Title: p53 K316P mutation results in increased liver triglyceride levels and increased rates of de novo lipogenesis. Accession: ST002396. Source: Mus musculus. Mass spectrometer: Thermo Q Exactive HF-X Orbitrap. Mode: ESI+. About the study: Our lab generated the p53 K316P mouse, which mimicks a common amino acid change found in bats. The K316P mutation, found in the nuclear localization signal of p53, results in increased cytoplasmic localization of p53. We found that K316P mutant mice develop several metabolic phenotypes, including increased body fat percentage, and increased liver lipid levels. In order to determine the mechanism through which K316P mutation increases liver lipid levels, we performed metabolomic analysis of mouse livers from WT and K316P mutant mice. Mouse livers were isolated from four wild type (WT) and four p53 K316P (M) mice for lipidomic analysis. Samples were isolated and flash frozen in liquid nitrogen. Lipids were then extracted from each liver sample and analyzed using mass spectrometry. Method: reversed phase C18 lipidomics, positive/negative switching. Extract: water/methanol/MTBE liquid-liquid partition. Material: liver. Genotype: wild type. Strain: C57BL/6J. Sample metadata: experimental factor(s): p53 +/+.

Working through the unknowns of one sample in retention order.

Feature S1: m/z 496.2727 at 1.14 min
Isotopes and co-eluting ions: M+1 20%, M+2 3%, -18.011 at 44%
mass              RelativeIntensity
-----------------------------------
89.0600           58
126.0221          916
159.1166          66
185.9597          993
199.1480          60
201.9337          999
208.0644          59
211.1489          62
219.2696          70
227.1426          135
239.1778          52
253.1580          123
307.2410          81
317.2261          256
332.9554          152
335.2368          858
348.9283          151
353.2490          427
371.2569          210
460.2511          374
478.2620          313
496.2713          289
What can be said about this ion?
Ion formula probably C26H42NO6S+.

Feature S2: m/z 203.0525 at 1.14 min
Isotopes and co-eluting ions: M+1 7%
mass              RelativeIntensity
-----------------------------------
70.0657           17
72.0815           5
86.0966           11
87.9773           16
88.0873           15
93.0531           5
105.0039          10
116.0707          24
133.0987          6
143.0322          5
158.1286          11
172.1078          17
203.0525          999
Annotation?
Neutral losses: C2H4O2 to 143.0322.

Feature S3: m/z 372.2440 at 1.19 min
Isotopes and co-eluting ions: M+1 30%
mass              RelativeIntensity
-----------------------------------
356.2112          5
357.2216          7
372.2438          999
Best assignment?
The ion is C25H30N3+.
Peak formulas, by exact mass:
  m/z 372.2438 C25H30N3+ precursor
  m/z 357.2216 C24H27N3+•

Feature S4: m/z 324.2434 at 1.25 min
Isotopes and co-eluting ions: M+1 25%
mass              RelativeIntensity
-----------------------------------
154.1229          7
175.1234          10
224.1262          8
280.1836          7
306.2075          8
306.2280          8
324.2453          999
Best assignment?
Tentatively 4-[4-(diethylamino)benzenecarboximidoyl]-N,N-diethylaniline, CCN(CC)c1ccc(C(=N)c2ccc(N(CC)CC)cc2)cc1 (C21H29N3, [M+H]+).

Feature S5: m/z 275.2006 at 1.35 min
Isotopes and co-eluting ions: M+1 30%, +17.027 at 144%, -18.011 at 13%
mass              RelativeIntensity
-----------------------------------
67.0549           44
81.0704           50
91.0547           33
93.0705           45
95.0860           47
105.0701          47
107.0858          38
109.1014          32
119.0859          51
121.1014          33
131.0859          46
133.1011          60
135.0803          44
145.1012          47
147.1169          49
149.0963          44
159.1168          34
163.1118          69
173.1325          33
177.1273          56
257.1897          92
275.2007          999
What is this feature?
The ion is C18H27O2+. Likely class: Fatty Acyls.
Peak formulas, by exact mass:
  m/z 275.2007 C18H27O2+ precursor
  m/z 177.1273 C12H17O+ (C6H10O lost)
  m/z 173.1325 C13H17+ (C5H10O2 lost)
  m/z 163.1118 C11H15O+ (C7H12O lost)
  m/z 159.1168 C12H15+ (C6H12O2 lost)
  m/z 149.0963 C10H13O+ (C8H14O lost)
  m/z 147.1169 C11H15+ (C7H12O2 lost)
  m/z 145.1012 C11H13+ (C7H14O2 lost)
  m/z 135.0803 C9H11O+ (C9H16O lost)
  m/z 133.1011 C10H13+ (C8H14O2 lost)
  m/z 131.0859 C10H11+ (C8H16O2 lost)
  m/z 121.1014 C9H13+ (C9H14O2 lost)
  m/z 119.0859 C9H11+ (C9H16O2 lost)
  m/z 109.1014 C8H13+ (C10H14O2 lost)
  m/z 107.0858 C8H11+ (C10H16O2 lost)
  m/z 105.0701 C8H9+ (C10H18O2 lost)
  m/z 95.0860 C7H11+ (C11H16O2 lost)
  m/z 93.0705 C7H9+ (C11H18O2 lost)
  m/z 91.0547 C7H7+ (C11H20O2 lost)
  m/z 81.0704 C6H9+ (C12H18O2 lost)
  m/z 67.0549 C5H7+
Chance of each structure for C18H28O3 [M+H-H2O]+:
  FA 18:4+1O, CCC=CCC1C(=O)C=CC1CCCCCCCC(=O)O: 12%
  10-OPDA, CCC=CCC1C=CC(=O)C1CCCCCCCC(=O)O: 3%
  none of these: 85%

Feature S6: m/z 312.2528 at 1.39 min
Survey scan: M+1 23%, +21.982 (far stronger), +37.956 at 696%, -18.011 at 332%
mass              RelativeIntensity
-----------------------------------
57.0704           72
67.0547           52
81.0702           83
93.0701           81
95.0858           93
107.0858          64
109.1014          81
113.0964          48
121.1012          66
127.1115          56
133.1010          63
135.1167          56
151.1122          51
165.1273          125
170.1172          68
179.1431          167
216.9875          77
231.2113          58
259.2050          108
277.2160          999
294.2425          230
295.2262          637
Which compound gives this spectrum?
The ion is C18H34NO3+.

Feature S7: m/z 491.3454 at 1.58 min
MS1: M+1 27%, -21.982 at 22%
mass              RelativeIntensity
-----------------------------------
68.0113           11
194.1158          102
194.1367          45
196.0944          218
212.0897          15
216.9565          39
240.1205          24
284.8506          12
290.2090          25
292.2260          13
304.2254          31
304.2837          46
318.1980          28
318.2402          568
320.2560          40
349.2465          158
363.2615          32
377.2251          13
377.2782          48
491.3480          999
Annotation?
Not annotated.

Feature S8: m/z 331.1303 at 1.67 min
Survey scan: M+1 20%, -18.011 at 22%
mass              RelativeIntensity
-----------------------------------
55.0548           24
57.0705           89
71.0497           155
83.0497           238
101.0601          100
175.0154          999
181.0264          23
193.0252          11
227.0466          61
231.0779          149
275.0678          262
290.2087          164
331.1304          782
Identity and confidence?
Neutral losses: C4H8 to 275.0678. Small ions: 101.0601 C5H9O2+, 83.0497 C5H7O+, 71.0497 C4H7O+, 57.0705 C4H9+.

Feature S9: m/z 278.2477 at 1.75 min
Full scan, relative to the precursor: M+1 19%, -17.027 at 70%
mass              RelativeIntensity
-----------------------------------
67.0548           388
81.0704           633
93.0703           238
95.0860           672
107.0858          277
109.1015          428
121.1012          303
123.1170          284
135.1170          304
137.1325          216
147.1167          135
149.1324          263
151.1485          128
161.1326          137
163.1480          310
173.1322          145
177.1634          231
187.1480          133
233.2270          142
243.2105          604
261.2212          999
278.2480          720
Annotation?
The ion is C18H32NO+.
Peak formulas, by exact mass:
  m/z 278.2480 C18H32NO+ precursor
  m/z 233.2270 C17H29+ (CH3NO lost)
  m/z 177.1634 C13H21+ (C5H11NO lost)
  m/z 163.1480 C12H19+ (C6H13NO lost)
  m/z 161.1326 C12H17+ (C6H15NO lost)
  m/z 151.1485 C11H19+ (C7H13NO lost)
  m/z 149.1324 C11H17+ (C7H15NO lost)
  m/z 147.1167 C11H15+ (C7H17NO lost)
  m/z 137.1325 C10H17+ (C8H15NO lost)
  m/z 135.1170 C10H15+ (C8H17NO lost)
  m/z 123.1170 C9H15+ (C9H17NO lost)
  m/z 121.1012 C9H13+ (C9H19NO lost)
  m/z 109.1015 C8H13+ (C10H19NO lost)
  m/z 107.0858 C8H11+ (C10H21NO lost)
  m/z 95.0860 C7H11+ (C11H21NO lost)
  m/z 93.0703 C7H9+ (C11H23NO lost)
  m/z 81.0704 C6H9+ (C12H23NO lost)
  m/z 67.0548 C5H7+

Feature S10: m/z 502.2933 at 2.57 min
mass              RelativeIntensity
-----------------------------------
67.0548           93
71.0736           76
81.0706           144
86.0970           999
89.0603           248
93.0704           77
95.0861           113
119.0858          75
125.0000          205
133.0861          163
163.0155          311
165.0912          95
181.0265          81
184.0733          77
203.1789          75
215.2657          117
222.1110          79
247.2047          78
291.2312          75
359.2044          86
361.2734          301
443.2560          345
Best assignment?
Ion formula probably C25H45NO7P+. Likely class: Glycerophospholipids. The spectrum may be mixed.
Peak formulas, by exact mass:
  m/z 443.2560 C23H40O6P+ (C2H5NO lost)
  m/z 184.0733 C5H15NO4P+
  m/z 181.0265 C5H10O5P+
  m/z 165.0912 C10H13O2+
  m/z 163.0155 C5H8O4P+
  m/z 125.0000 C2H6O4P+
  m/z 119.0858 C9H11+
  m/z 95.0861 C7H11+
  m/z 93.0704 C7H9+
  m/z 86.0970 C5H12N+
  m/z 81.0706 C6H9+
  m/z 67.0548 C5H7+

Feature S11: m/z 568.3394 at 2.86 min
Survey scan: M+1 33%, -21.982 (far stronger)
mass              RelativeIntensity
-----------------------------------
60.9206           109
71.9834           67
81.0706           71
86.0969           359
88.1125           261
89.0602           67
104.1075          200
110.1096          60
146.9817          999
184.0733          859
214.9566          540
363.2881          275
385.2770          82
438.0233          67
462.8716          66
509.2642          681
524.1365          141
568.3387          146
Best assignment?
Ion C28H52NNaO7P+, likely [M+Na]+ of C28H52NO7P; structure open. Likely class: Glycerophospholipids.
Peak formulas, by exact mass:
  m/z 568.3387 C28H52NNaO7P+ precursor
  m/z 509.2642 C25H43NaO7P+ (C3H9N lost)
  m/z 363.2881 C21H40NaO3+
  m/z 146.9817 C2H5NaO4P+
  m/z 104.1075 C5H14NO+
  m/z 88.1125 C5H14N+
  m/z 86.0969 C5H12N+
  m/z 81.0706 C6H9+

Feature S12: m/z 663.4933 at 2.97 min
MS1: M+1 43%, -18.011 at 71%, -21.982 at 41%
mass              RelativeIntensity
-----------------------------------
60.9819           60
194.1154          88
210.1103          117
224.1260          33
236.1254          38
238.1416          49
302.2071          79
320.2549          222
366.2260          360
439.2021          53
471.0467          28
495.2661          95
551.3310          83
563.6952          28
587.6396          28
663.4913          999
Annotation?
Ion formula probably C36H68N2NaO7+. The call may need more than this one scan.
Peak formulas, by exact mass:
  m/z 663.4913 C36H68N2NaO7+ precursor
  m/z 366.2260 C18H33NNaO5+
  m/z 238.1416 C11H21NNaO3+
  m/z 224.1260 C10H19NNaO3+
  m/z 210.1103 C9H17NNaO3+
  m/z 194.1154 C9H17NNaO2+
Chance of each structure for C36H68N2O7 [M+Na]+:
  CC(C)CCCCCCCCCCCC(=O)OC(CCCCCCCCCCC(C)C)CC(=O)NCC(=O)NC(CO)C(=O)O: 19%
  Topostin D (D640), CCCCCCCCCCCCCC(CC(=O)NCC(=O)NC(CO)C(=O)O)OC(=O)CCCCCCCCCCCC(C)C: 4%
  NAGlySer 15:0/16:0, CCCCCCCCCCCCCCC(=O)OC(CCCCCCCC)CCCCCCC(=O)NCC(=O)NC(CO)C(=O)O: 3%
  CC(C)CCCCCCCCCCCC(CC(=O)NCC(=O)NC(CO)C(=O)O)OC(=O)CCCCCCCCCCC(C)C (in silico): 3%
  none of these: 71%

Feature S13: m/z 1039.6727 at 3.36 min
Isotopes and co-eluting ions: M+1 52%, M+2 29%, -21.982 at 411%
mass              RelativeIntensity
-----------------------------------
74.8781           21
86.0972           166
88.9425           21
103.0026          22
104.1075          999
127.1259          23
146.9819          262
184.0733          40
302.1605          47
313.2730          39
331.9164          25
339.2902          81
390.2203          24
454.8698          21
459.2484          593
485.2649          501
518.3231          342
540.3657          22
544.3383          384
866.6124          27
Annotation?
Small ions: 104.1075 C5H14NO+, 86.0972 C5H12N+. Possible markers: 104.1075 (choline).

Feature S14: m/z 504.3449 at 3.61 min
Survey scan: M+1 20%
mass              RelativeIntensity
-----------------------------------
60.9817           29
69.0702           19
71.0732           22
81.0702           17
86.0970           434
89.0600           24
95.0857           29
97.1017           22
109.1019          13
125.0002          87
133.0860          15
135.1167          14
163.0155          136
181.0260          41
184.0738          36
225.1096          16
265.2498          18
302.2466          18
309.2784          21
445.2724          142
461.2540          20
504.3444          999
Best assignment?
Ion formula probably C26H51NO6P+. Likely class: Glycerophospholipids.
Peak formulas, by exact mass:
  m/z 504.3444 C26H51NO6P+ precursor
  m/z 445.2724 C23H42O6P+ (C3H9N lost)
  m/z 184.0738 C5H15NO4P+
  m/z 181.0260 C5H10O5P+
  m/z 163.0155 C5H8O4P+
  m/z 125.0002 C2H6O4P+
  m/z 97.1017 C7H13+
  m/z 95.0857 C7H11+
  m/z 86.0970 C5H12N+
  m/z 69.0702 C5H9+

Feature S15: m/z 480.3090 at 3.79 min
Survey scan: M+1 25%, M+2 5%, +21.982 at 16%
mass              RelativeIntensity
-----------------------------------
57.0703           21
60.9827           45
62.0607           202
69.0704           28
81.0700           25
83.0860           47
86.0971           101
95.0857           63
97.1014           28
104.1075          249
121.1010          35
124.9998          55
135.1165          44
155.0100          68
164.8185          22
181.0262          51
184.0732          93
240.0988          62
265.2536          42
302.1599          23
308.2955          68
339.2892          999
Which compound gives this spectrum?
The ion is C23H47NO7P+.

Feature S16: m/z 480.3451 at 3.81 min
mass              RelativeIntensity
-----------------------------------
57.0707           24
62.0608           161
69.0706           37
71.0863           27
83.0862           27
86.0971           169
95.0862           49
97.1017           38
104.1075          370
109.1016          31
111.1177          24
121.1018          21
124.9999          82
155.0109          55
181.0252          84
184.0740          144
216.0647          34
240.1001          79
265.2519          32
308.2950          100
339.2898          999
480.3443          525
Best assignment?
Probably LPC O-16:1, C24H50NO6P, as [M+H]+. The spectrum may be mixed.
Peak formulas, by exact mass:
  m/z 480.3443 C24H51NO6P+ precursor
  m/z 339.2898 C21H39O3+ (C3H12NO3P lost)
  m/z 308.2950 C20H38NO+ (C4H13O5P lost)
  m/z 240.1001 C8H19NO5P+
  m/z 184.0740 C5H15NO4P+
  m/z 155.0109 C3H8O5P+
  m/z 124.9999 C2H6O4P+
  m/z 104.1075 C5H14NO+
  m/z 95.0862 C7H11+
  m/z 86.0971 C5H12N+
  m/z 62.0608 C2H8NO+

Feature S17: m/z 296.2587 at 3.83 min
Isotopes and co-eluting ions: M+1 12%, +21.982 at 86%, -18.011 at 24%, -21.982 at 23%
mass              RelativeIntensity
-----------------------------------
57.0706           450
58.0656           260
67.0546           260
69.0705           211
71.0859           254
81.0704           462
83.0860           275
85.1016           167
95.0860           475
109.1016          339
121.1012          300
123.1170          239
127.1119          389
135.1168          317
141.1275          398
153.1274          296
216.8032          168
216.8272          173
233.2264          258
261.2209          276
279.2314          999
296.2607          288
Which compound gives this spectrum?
The ion is C18H34NO2+.
Peak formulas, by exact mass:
  m/z 296.2607 C18H34NO2+ precursor
  m/z 233.2264 C17H29+ (CH5NO2 lost)
  m/z 153.1274 C10H17O+ (C8H17NO lost)
  m/z 141.1275 C9H17O+ (C9H17NO lost)
  m/z 135.1168 C10H15+ (C8H19NO2 lost)
  m/z 127.1119 C8H15O+ (C10H19NO lost)
  m/z 123.1170 C9H15+ (C9H19NO2 lost)
  m/z 121.1012 C9H13+ (C9H21NO2 lost)
  m/z 109.1016 C8H13+ (C10H21NO2 lost)
  m/z 95.0860 C7H11+
  m/z 85.1016 C6H13+
  m/z 83.0860 C6H11+
  m/z 81.0704 C6H9+
  m/z 71.0859 C5H11+
  m/z 69.0705 C5H9+
  m/z 67.0546 C5H7+
  m/z 58.0656 C3H8N+
  m/z 57.0706 C4H9+

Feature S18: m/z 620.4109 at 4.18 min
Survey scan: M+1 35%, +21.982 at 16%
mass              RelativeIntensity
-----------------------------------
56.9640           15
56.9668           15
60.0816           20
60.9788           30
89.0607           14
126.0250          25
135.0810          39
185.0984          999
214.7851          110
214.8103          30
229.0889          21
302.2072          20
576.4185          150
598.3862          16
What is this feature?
No confident match or formula.

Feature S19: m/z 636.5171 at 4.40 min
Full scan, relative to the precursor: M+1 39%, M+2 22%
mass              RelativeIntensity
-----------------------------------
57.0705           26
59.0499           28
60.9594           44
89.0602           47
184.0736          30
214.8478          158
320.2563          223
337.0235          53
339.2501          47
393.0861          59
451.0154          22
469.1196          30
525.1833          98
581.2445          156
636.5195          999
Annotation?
Small ions: 89.0602 C4H9O2+, 59.0499 C3H7O+, 57.0705 C4H9+. Possible markers: 89.0602 (polyethylene glycol unit).

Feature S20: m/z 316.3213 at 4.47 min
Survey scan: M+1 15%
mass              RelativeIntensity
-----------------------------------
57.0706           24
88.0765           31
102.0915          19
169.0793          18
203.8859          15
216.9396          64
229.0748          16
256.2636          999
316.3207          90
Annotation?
The ion is C19H42NO2+.
Peak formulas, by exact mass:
  m/z 316.3207 C19H42NO2+ precursor
  m/z 256.2636 C16H34NO+ (C3H8O lost)
Chance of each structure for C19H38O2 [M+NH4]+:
  FA 19:0, CCCCCCCCCCCCCCCCCCC(=O)O: 29%
  Methyl stearate, CCCCCCCCCCCCCCCCCC(=O)OC: 7%
  none of these: 64%

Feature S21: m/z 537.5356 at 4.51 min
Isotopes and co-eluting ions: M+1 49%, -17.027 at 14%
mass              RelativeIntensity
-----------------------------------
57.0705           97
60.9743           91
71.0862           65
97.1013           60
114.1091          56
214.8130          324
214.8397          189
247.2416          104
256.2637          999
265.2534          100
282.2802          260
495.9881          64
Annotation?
Ion C34H69N2O2+, likely [M+H]+ of C34H68N2O2; structure open. Likely class: Fatty Acyls.
Peak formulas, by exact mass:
  m/z 282.2802 C18H36NO+
  m/z 265.2534 C18H33O+
  m/z 256.2637 C16H34NO+
  m/z 97.1013 C7H13+
  m/z 71.0862 C5H11+
  m/z 57.0705 C4H9+
Chance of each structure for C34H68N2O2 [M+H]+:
  N-[1-(hexadecanoylamino)ethyl]hexadecanamide, CCCCCCCCCCCCCCCC(=O)NC(C)NC(=O)CCCCCCCCCCCCCCC: 16%
  none of these: 84%

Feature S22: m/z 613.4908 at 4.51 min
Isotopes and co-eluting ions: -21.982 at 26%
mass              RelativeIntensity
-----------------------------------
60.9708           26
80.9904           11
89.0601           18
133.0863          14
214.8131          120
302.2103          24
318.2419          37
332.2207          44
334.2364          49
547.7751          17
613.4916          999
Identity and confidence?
Small ions: 133.0863 C6H13O3+, 89.0601 C4H9O2+. Possible markers: 89.0601 (polyethylene glycol unit).
